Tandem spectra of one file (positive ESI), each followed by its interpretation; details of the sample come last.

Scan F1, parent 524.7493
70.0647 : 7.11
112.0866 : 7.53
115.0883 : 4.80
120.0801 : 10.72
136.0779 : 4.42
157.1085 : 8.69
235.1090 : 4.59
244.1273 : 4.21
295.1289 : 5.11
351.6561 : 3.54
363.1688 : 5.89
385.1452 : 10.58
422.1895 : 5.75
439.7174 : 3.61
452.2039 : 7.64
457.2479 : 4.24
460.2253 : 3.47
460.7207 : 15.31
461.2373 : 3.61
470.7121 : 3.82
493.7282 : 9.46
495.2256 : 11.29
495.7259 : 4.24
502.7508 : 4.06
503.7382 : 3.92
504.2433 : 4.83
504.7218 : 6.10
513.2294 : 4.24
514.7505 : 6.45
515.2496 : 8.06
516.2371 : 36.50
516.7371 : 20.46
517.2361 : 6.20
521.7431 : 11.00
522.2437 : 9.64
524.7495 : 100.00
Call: Low-mass fragments fit 115.0883 C5H11N2O+, 70.0647 C4H8N+. Often a marker: 70.0647 (proline immonium); isomers are possible. Retention time: 127 s.

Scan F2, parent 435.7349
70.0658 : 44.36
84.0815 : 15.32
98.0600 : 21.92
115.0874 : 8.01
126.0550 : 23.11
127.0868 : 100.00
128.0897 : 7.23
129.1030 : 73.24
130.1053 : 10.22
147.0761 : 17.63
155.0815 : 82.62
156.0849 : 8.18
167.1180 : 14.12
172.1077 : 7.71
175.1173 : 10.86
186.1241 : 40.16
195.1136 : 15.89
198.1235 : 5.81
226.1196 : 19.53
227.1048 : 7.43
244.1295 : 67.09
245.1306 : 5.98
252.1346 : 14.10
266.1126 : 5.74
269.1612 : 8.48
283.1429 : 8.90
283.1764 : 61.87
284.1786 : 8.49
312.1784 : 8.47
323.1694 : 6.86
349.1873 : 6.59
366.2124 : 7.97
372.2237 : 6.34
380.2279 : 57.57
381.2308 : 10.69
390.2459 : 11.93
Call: Low-mass fragments fit 147.0761 C5H11N2O3+, 115.0874 C5H11N2O+, 84.0815 C5H10N+, 70.0658 C4H8N+. Often a marker: 84.0815 (lysine or pipecolate immonium), 70.0658 (proline immonium); isomers are possible. Retention time: 148 s.

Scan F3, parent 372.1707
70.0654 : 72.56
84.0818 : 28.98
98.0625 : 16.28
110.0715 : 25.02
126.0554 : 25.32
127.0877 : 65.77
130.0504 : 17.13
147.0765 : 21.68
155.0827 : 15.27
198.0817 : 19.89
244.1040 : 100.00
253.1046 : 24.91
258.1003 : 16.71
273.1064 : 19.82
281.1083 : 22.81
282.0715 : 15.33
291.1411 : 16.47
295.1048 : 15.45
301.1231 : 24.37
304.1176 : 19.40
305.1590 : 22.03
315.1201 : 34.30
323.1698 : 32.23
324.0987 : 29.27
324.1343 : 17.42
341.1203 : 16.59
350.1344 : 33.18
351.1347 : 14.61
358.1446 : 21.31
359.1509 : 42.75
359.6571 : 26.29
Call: Precursor loses C3H9NO2 to 281.1083. Low-mass fragments fit 84.0818 C5H10N+, 70.0654 C4H8N+. Often a marker: 84.0818 (lysine or pipecolate immonium), 70.0654 (proline immonium); isomers are possible. Retention time: 51 s.

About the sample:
Sample origin: Homo sapiens
Instrument: maXis
Time: time point 9
Treatment: after tooth brushing
Extract: methanol
Material: saliva
Project: SEED - Saliva Metabolomics
